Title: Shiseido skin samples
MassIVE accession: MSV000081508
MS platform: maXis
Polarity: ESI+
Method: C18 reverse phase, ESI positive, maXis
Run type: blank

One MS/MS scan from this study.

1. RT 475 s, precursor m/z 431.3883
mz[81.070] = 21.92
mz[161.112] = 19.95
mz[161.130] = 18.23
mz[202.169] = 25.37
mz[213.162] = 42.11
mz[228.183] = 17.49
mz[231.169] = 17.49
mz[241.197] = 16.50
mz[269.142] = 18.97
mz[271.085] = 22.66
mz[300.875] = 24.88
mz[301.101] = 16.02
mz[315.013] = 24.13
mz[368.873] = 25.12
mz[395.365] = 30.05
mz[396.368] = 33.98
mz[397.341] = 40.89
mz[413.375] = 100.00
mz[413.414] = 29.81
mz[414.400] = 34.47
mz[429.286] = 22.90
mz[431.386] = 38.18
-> Best ion formula, uncertain: C29H51O2+. Some main peaks are unassigned, so the spectrum may be mixed.
